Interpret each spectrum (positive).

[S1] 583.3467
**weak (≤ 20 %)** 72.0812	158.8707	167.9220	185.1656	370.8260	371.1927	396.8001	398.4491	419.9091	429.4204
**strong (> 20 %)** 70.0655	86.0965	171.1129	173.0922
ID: Small ions: 173.0922 C7H13N2O3+, 171.1129 C8H15N2O2+, 86.0965 C5H12N+, 72.0812 C4H10N+, 70.0655 C4H8N+. Often a marker: 86.0965 (leucine or isoleucine immonium), 70.0655 (proline immonium); isomers are possible. Formula: undetermined. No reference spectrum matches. tR 2.3 min.

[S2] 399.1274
**weak (≤ 20 %)** 60.0448 [C2H6NO+]	71.0688	72.0811 [C4H10N+]	74.0602 [C3H8NO+]	84.0447 [C4H6NO+]	84.0809 [C5H10N+]	88.0395 [C3H6NO2+]	110.0710 [C5H8N3+]	129.1024 [C6H13N2O+]	279.0853	384.4410
**strong (> 20 %)** 70.0655 [C4H8N+]	86.0966 [C5H12N+]	399.1277 [C17H20N4NaO6+ precursor]
ID: [M+Na]+ of C17H20N4O6, probably Riboflavin, Cc1cc2nc3c(=O)[nH]c(=O)nc-3n(CC(O)C(O)C(O)CO)c2cc1C. tR 2.4 min.
Possible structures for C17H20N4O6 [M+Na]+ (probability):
- Riboflavin, Cc1cc2nc3c(=O)[nH]c(=O)nc-3n(CC(O)C(O)C(O)CO)c2cc1C, p=0.82
- something else, p=0.18

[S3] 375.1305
**weak (≤ 20 %)** 72.0811 [C4H10N+]	84.0446 [C4H6NO+]	115.0393 [C5H7O3+]
**strong (> 20 %)** 70.0654 [C4H8N+]	73.0287 [C3H5O2+]	84.0810 [C5H10N+]	86.0967 [C5H12N+]	97.0285 [C5H5O2+]	127.0867 [C6H11N2O+]	129.1023 [C6H13N2O+]	243.0879 [C12H11N4O2+]	285.0990 [C14H13N4O3+ (C3H6O3 lost)]	357.1204 [C17H17N4O5+ (H2O lost)]	375.1302 [C17H19N4O6+ precursor]
ID: Tentative composition C17H19N4O6+. tR 2.5 min.
Possible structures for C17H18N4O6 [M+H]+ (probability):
- Vitamin B2 aldehyde, Cc1cc2nc3c(=O)[nH]c(=O)nc-3n(CC(O)C(O)C(O)C=O)c2cc1C, p=0.27
- Cc1cc2nc3c(=O)[nH]c(=O)nc-3n(CC3OC(O)C(O)C3O)c2cc1C, p=0.09
- something else, p=0.64

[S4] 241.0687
**weak (≤ 20 %)** 55.0423	65.0574	102.0554	238.9609
**strong (> 20 %)** 159.0653 [C7H11O4+ (C2H3NaO2 lost)]	181.0472 [C7H10NaO4+ (C2H4O2 lost)]	241.0684 [C9H14NaO6+ precursor]
ID: Tentatively triacetin, CC(=O)OCC(COC(C)=O)OC(C)=O (C9H14O6, [M+Na]+). tR 2.6 min.
Possible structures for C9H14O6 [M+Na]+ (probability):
- triacetin, CC(=O)OCC(COC(C)=O)OC(C)=O, p=0.62
- dimethyl 3-acetyloxypentanedioate, COC(=O)CC(CC(=O)OC)OC(C)=O, p=0.04
- something else, p=0.34

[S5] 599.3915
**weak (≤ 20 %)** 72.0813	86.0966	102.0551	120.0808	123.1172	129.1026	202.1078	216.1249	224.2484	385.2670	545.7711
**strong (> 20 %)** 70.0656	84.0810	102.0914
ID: Small ions: 129.1026 C6H13N2O+, 123.1172 C9H15+, 120.0808 C8H10N+, 102.0914 C5H12NO+, 102.0551 C4H8NO2+, 86.0966 C5H12N+, 84.0810 C5H10N+, 72.0813 C4H10N+, 70.0656 C4H8N+. Often a marker: 84.0810 (lysine or pipecolate immonium), 70.0656 (proline immonium); isomers are possible. Formula: undetermined. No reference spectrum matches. tR 2.6 min.

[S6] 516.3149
**weak (≤ 20 %)** 72.0812 [C4H10N+]	84.0448 [C4H6NO+]	84.0810 [C5H10N+]	112.0871 [C5H10N3+]	115.0868 [C5H11N2O+]	120.0808 [C8H10N+]	129.1023 [C6H13N2O+]	175.1192 [C6H15N4O2+]	253.1658	257.1610 [C11H21N4O3+]
**strong (> 20 %)** 70.0655 [C4H8N+]	86.0966 [C5H12N+]	417.2438	516.3149 [C22H42N7O7+ precursor]
ID: C22H42N7O7+; most likely C22H41N7O7 as [M+H]+. No structure assigned. This scan alone may not settle the call. tR 2.6 min.

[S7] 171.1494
**weak (≤ 20 %)** 55.0546 [C4H7+]	72.0810 [C4H10N+ (C5H9NO lost)]	83.0856 [C6H11+ (C3H8N2O lost)]	86.0966 [C5H12N+ (C4H7NO lost)]	89.9398	92.0495	107.9504	125.9613	130.9664	143.1174
**strong (> 20 %)** 72.0447 [C3H6NO+ (C6H13N lost)]	89.0711 [C3H9N2O+ (C6H10 lost)]	148.9771	171.1493 [C9H19N2O+ precursor]
ID: C9H19N2O+; most likely C9H18N2O as [M+H]+. No structure assigned. tR 2.7 min.
Possible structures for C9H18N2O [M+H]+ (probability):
- 3-Cyclohexyl-1,1-dimethylurea, CN(C)C(=O)NC1CCCCC1, p=0.27
- something else, p=0.73

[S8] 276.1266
**weak (≤ 20 %)** 86.9900 [C3H3OS+]
**strong (> 20 %)** 86.0061 [C3H4NS+]	93.0699 [C7H9+]	97.0108 [C5H5S+]	109.1012 [C8H13+]	132.0116 [C4H6NO2S+]	154.1226 [C9H16NO+]	172.1331 [C9H18NO2+]	195.0839 [C11H15OS+ (CH7NO3 lost)]	212.1108 [C11H18NOS+ (CH2O2 + H2O lost)]	230.1209 [C11H20NO2S+ (CH2O2 lost)]	258.1160 [C12H20NO3S+ (H2O lost)]	259.0996 [C12H19O4S+ (NH3 lost)]	276.1266 [C12H22NO4S+ precursor]
ID: Tentatively 2-(7-carboxyheptyl)-1,3-thiazolidine-4-carboxylic acid, O=C(O)CCCCCCCC1NC(C(=O)O)CS1 (C12H21NO4S, [M+H]+). tR 2.7 min.
Possible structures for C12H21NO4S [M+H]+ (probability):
- 2-(7-carboxyheptyl)-1,3-thiazolidine-4-carboxylic acid, O=C(O)CCCCCCCC1NC(C(=O)O)CS1, p=0.68
- something else, p=0.32

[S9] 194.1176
**weak (≤ 20 %)** 107.0491 [C7H7O+ (C4H9NO lost)]
**strong (> 20 %)** 58.0656 [C3H8N+]	135.0441 [C8H7O2+ (C3H9N lost)]	194.1177 [C11H16NO2+ precursor]
ID: Tentatively (4-carboxyphenyl)methyl-trimethylazanium, C[N+](C)(C)Cc1ccc(C(=O)O)cc1 (C11H16NO2, [M]+). tR 2.8 min.
Possible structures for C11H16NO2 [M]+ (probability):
- (4-carboxyphenyl)methyl-trimethylazanium, C[N+](C)(C)Cc1ccc(C(=O)O)cc1, p=0.58
- (3-carboxyphenyl)methyl-trimethylazanium, C[N+](C)(C)Cc1cccc(C(=O)O)c1, p=0.06
- something else, p=0.36

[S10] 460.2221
**weak (≤ 20 %)** 54.9024	84.0447 [C4H6NO+]	110.0714 [C5H8N3+]	120.0806 [C8H10N+]	127.0867 [C6H11N2O+]	321.2401	383.1082	436.4353
**strong (> 20 %)** 70.0655 [C4H8N+]	72.0812 [C4H10N+]	84.0809 [C5H10N+]	86.0966 [C5H12N+]	129.1025 [C6H13N2O+]	460.2204 [C25H31N3NaO4+ precursor]
ID: C25H31N3NaO4+; most likely C25H31N3O4 as [M+Na]+. No structure assigned. tR 2.8 min.
Possible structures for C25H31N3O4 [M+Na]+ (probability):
- Dicoumaroyl Spermidine, O=C(C=Cc1ccc(O)cc1)NCCCCNCCCNC(=O)C=Cc1ccc(O)cc1, p=0.14
- O=C1CC(c2ccc(O)cc2)NCCCN(C(=O)C=Cc2ccc(O)cc2)CCCCN1, p=0.13
- Lunarine, O=C1CCC23C=CC(=O)NCCCCNCCCNC(=O)C=Cc4ccc(c2c4)OC3C1, p=0.08
- something else, p=0.65

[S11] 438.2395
**weak (≤ 20 %)** 84.0446 [C4H6NO+]	110.0713 [C5H8N3+]	221.1279 [C12H17N2O2+]	274.1922 [C16H24N3O+]	275.1754 [C16H23N2O2+]
**strong (> 20 %)** 70.0654 [C4H8N+]	72.0811 [C4H10N+]	84.0809 [C5H10N+]	86.0967 [C5H12N+]	129.1023 [C6H13N2O+]	147.0440 [C9H7O2+]	204.1023 [C12H14NO2+]	292.2017 [C16H26N3O2+]	438.2375 [C25H32N3O4+ precursor]
ID: Tentatively Dicoumaroyl Spermidine, O=C(C=Cc1ccc(O)cc1)NCCCCNCCCNC(=O)C=Cc1ccc(O)cc1 (C25H31N3O4, [M+H]+). tR 2.9 min.
Possible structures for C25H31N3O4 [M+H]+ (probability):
- Dicoumaroyl Spermidine, O=C(C=Cc1ccc(O)cc1)NCCCCNCCCNC(=O)C=Cc1ccc(O)cc1, p=0.50
- O=C1CC(c2ccc(O)cc2)NCCCN(C(=O)C=Cc2ccc(O)cc2)CCCCN1, p=0.09
- O=C1CC(c2ccc(O)cc2)NCCCCN(C(=O)C=Cc2ccc(O)cc2)CCCN1 (in silico), p=0.03
- something else, p=0.38

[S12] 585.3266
**weak (≤ 20 %)** 72.0811 [C4H10N+]	84.0809 [C5H10N+]	110.0716 [C5H8N3+]	127.0868 [C6H11N2O+]	141.1032 [C7H13N2O+]	336.7413	336.7796	396.8778
**strong (> 20 %)** 70.0655 [C4H8N+]	86.0967 [C5H12N+]	129.1025 [C6H13N2O+]	155.0820 [C7H11N2O2+]	226.1185 [C10H16N3O3+]	357.2145 [C16H29N4O5+]
ID: C26H45N6O9+; most likely C26H44N6O9 as [M+H]+. No structure assigned. This scan alone may not settle the call. tR 2.9 min.

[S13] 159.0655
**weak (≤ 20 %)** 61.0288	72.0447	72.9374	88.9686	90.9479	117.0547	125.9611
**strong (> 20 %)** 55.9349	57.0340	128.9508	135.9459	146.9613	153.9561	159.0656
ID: Tentative composition C7H11O4+. tR 3.0 min.

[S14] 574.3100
**weak (≤ 20 %)** 102.0553 [C4H8NO2+]	110.0714 [C5H8N3+]	120.0807 [C8H10N+]	173.0924 [C7H13N2O3+]	183.1501 [C10H19N2O+]	201.0867 [C8H13N2O4+]	222.0031	243.1350 [C11H19N2O4+]
**strong (> 20 %)** 70.0655 [C4H8N+]	72.0812 [C4H10N+]	84.0448 [C4H6NO+]	84.0809 [C5H10N+]	86.0966 [C5H12N+]	129.1023 [C6H13N2O+]
ID: C25H44N5O10+; most likely C25H43N5O10 as [M+H]+. No structure assigned. This scan alone may not settle the call. tR 3.0 min.

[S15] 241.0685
**weak (≤ 20 %)** 65.9408	85.0474	98.8827	135.0124	166.9533	167.9127	202.1523
**strong (> 20 %)** 159.0656 [C7H11O4+ (C2H3NaO2 lost)]	181.0475 [C7H10NaO4+ (C2H4O2 lost)]	241.0681 [C9H14NaO6+ precursor]
ID: Tentatively triacetin, CC(=O)OCC(COC(C)=O)OC(C)=O (C9H14O6, [M+Na]+). tR 3.1 min.
Possible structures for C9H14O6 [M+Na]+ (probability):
- triacetin, CC(=O)OCC(COC(C)=O)OC(C)=O, p=0.62
- dimethyl 3-acetyloxypentanedioate, COC(=O)CC(CC(=O)OC)OC(C)=O, p=0.04
- something else, p=0.34

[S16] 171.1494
**weak (≤ 20 %)** 55.0548	83.0858 [C6H11+ (C3H8N2O lost)]	86.0969	89.9400	90.9477	92.0498	93.0572	107.9506	125.9612	130.9664
**strong (> 20 %)** 72.0448 [C3H6NO+ (C6H13N lost)]	89.0711 [C3H9N2O+ (C6H10 lost)]	148.9772	171.1495 [C9H19N2O+ precursor]
ID: Tentatively 3-Cyclohexyl-1,1-dimethylurea, CN(C)C(=O)NC1CCCCC1 (C9H18N2O, [M+H]+). tR 3.2 min.
Possible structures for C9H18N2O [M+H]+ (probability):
- 3-Cyclohexyl-1,1-dimethylurea, CN(C)C(=O)NC1CCCCC1, p=0.57
- something else, p=0.43

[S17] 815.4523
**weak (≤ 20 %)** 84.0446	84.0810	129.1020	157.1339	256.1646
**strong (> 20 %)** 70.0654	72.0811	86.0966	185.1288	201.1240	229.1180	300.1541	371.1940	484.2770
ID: Small ions: 157.1339 C8H17N2O+, 86.0966 C5H12N+, 84.0810 C5H10N+, 84.0446 C4H6NO+, 72.0811 C4H10N+, 70.0654 C4H8N+. Often a marker: 86.0966 (leucine or isoleucine immonium), 70.0654 (proline immonium); isomers are possible. Formula: undetermined. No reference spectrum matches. tR 3.3 min.

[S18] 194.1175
**weak (≤ 20 %)** 58.0656 [C3H8N+]	107.0491
**strong (> 20 %)** 135.0441 [C8H7O2+ (C3H9N lost)]	194.1177 [C11H16NO2+ precursor]
ID: Tentatively (4-carboxyphenyl)methyl-trimethylazanium, C[N+](C)(C)Cc1ccc(C(=O)O)cc1 (C11H16NO2, [M]+). tR 3.3 min.
Possible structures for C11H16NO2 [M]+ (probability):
- (4-carboxyphenyl)methyl-trimethylazanium, C[N+](C)(C)Cc1ccc(C(=O)O)cc1, p=0.58
- (3-carboxyphenyl)methyl-trimethylazanium, C[N+](C)(C)Cc1cccc(C(=O)O)c1, p=0.06
- something else, p=0.36

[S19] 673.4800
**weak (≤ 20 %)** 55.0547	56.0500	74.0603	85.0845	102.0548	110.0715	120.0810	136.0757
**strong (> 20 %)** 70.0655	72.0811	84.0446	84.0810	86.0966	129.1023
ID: Small ions: 136.0757 C8H10NO+, 129.1023 C6H13N2O+, 120.0810 C8H10N+, 110.0715 C5H8N3+, 102.0548 C4H8NO2+, 86.0966 C5H12N+, 84.0810 C5H10N+, 84.0446 C4H6NO+, 74.0603 C3H8NO+, 72.0811 C4H10N+, 70.0655 C4H8N+, 56.0500 C3H6N+, 55.0547 C4H7+. Often a marker: 120.0810 (phenylalanine immonium), 110.0715 (histidine immonium), 86.0966 (leucine or isoleucine immonium); isomers are possible. Ranked ion formulas (unconfirmed): C39H65N2O7+ 0.22. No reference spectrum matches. tR 3.5 min.

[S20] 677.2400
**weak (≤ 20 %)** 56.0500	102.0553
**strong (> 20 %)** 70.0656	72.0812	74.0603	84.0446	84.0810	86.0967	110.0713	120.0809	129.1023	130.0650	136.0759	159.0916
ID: Ranked ion formulas (unconfirmed): C28H41N2O17+ 0.56. Under C28H41N2O17+: fragments: 159.0916 C10H11N2+, 136.0759 C8H10NO+, 130.0650 C9H8N+, 129.1023 C6H13N2O+, 120.0809 C8H10N+, 102.0553 C4H8NO2+, 86.0967 C5H12N+, 84.0810 C5H10N+, 84.0446 C4H6NO+, 74.0603 C3H8NO+, 72.0812 C4H10N+, 70.0656 C4H8N+, 56.0500 C3H6N+. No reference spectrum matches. tR 3.5 min.

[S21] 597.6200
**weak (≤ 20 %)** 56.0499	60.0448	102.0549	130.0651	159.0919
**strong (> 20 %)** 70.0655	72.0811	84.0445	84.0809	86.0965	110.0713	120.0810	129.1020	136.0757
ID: Small ions: 159.0919 C10H11N2+, 136.0757 C8H10NO+, 130.0651 C9H8N+, 120.0810 C8H10N+, 110.0713 C5H8N3+, 102.0549 C4H8NO2+, 86.0965 C5H12N+, 84.0809 C5H10N+, 84.0445 C4H6NO+, 72.0811 C4H10N+, 70.0655 C4H8N+, 60.0448 C2H6NO+, 56.0499 C3H6N+. Often a marker: 136.0757 (tyrosine immonium), 130.0651 (indole methylene), 120.0810 (phenylalanine immonium); isomers are possible. Formula: undetermined. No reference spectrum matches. tR 3.6 min.

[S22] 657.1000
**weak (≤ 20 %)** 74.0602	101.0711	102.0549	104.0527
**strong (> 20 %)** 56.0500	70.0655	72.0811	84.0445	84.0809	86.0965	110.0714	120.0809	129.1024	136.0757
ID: Small ions: 136.0757 C8H10NO+, 129.1024 C6H13N2O+, 120.0809 C8H10N+, 110.0714 C5H8N3+, 102.0549 C4H8NO2+, 101.0711 C4H9N2O+, 86.0965 C5H12N+, 84.0809 C5H10N+, 84.0445 C4H6NO+, 74.0602 C3H8NO+, 72.0811 C4H10N+, 70.0655 C4H8N+, 56.0500 C3H6N+. Often a marker: 136.0757 (tyrosine immonium), 120.0809 (phenylalanine immonium), 110.0714 (histidine immonium); isomers are possible. Formula: undetermined. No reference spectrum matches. tR 3.6 min.

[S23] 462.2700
**weak (≤ 20 %)** 105.0701 [C8H9+]	133.1009 [C10H13+]	145.1012 [C11H13+]	147.1171 [C11H15+]	175.1485 [C13H19+]	208.0644 [C7H14NO4S+]	213.1642 [C16H21+]
**strong (> 20 %)** 126.0219 [C2H8NO3S+]	159.1166 [C12H15+]	161.1324 [C12H17+]	199.1486 [C15H19+]	319.2416 [C24H31+]	337.2521 [C24H33O+]	462.2692 [C26H40NO4S+ precursor]
ID: Tentative composition C26H40NO4S+. tR 3.7 min.

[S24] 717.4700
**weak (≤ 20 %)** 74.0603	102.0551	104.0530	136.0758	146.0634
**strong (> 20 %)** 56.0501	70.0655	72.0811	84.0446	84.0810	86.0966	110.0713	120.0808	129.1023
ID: Small ions: 136.0758 C8H10NO+, 129.1023 C6H13N2O+, 120.0808 C8H10N+, 110.0713 C5H8N3+, 102.0551 C4H8NO2+, 86.0966 C5H12N+, 84.0810 C5H10N+, 84.0446 C4H6NO+, 74.0603 C3H8NO+, 72.0811 C4H10N+, 70.0655 C4H8N+, 56.0501 C3H6N+. Often a marker: 136.0758 (tyrosine immonium), 120.0808 (phenylalanine immonium), 110.0713 (histidine immonium); isomers are possible. Formula: undetermined. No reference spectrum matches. tR 3.8 min.

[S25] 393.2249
**weak (≤ 20 %)** 62.0428	70.0655	149.1030	357.2054	376.2180
**strong (> 20 %)** 375.2145 [C20H32NaO5+ (H2O lost)]	393.2252 [C20H34NaO6+ precursor]
ID: Tentatively 6-keto-PGF1a, CCCCCC(O)C=CC1C(O)CC(O)C1CC(=O)CCCCC(=O)O (C20H34O6, [M+Na]+). tR 3.8 min.
Possible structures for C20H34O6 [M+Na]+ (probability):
- 6-keto-PGF1a, CCCCCC(O)C=CC1C(O)CC(O)C1CC(=O)CCCCC(=O)O, p=0.65
- TXB2, CCCCCC(O)C=CC1OC(O)CC(O)C1CC=CCCCC(=O)O, p=0.12
- 19R-Hydroxy-PGE1, CC(O)CCCC(O)C=CC1C(O)CC(=O)C1CCCCCCC(=O)O, p=0.06
- something else, p=0.17

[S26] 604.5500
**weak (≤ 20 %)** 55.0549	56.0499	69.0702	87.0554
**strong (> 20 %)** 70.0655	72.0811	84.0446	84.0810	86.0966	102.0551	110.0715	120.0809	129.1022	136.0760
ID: Small ions: 136.0760 C8H10NO+, 129.1022 C6H13N2O+, 120.0809 C8H10N+, 110.0715 C5H8N3+, 102.0551 C4H8NO2+, 87.0554 C3H7N2O+, 86.0966 C5H12N+, 84.0810 C5H10N+, 84.0446 C4H6NO+, 72.0811 C4H10N+, 70.0655 C4H8N+, 69.0702 C5H9+, 56.0499 C3H6N+, 55.0549 C4H7+. Often a marker: 136.0760 (tyrosine immonium), 120.0809 (phenylalanine immonium), 110.0715 (histidine immonium); isomers are possible. Ranked ion formulas (unconfirmed): C35H74NO6+ 0.39. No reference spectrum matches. tR 3.8 min.

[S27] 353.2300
**weak (≤ 20 %)** 185.0960
**strong (> 20 %)** 55.0548 [C4H7+]	71.0859 [C5H11+]	83.0494 [C5H7O+]	93.0699 [C7H9+]	101.0598 [C5H9O2+]	111.0442 [C6H7O2+]	119.0855 [C9H11+]	129.0547 [C6H9O3+]	147.0655 [C6H11O4+]	157.1012 [C12H13+]	181.0860 [C10H13O3+]	189.1640 [C14H21+]	317.2117
ID: Tentative composition C18H34NaO5+. The call may need more than this one scan. tR 3.8 min.

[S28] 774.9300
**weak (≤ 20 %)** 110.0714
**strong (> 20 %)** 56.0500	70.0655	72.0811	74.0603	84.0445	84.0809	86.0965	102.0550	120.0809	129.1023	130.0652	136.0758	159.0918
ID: Small ions: 159.0918 C10H11N2+, 136.0758 C8H10NO+, 130.0652 C9H8N+, 129.1023 C6H13N2O+, 120.0809 C8H10N+, 110.0714 C5H8N3+, 102.0550 C4H8NO2+, 86.0965 C5H12N+, 84.0809 C5H10N+, 84.0445 C4H6NO+, 74.0603 C3H8NO+, 72.0811 C4H10N+, 70.0655 C4H8N+, 56.0500 C3H6N+. Often a marker: 159.0918 (tryptophan immonium), 136.0758 (tyrosine immonium), 130.0652 (indole methylene); isomers are possible. Formula: undetermined. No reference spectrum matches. tR 3.9 min.

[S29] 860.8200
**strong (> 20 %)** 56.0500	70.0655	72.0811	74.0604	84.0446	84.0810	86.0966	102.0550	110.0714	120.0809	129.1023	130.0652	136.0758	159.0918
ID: Small ions: 159.0918 C10H11N2+, 136.0758 C8H10NO+, 130.0652 C9H8N+, 129.1023 C6H13N2O+, 120.0809 C8H10N+, 110.0714 C5H8N3+, 102.0550 C4H8NO2+, 86.0966 C5H12N+, 84.0810 C5H10N+, 84.0446 C4H6NO+, 74.0604 C3H8NO+, 72.0811 C4H10N+, 70.0655 C4H8N+, 56.0500 C3H6N+. Often a marker: 159.0918 (tryptophan immonium), 136.0758 (tyrosine immonium), 130.0652 (indole methylene); isomers are possible. Formula: undetermined. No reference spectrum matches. tR 4.0 min.

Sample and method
Sample origin: Mus musculus
Mass spectrometer: Q Exactive
Preparation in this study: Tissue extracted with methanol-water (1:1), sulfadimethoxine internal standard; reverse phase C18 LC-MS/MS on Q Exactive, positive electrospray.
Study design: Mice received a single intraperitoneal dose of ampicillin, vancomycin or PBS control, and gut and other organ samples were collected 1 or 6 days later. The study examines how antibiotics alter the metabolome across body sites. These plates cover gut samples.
Sample: extract: methanol-water (1:1); method: reverse phase C18, positive ESI, Q Exactive; material: duodenum
Project: ABX 3D Mouse Plates 1-16
Accession: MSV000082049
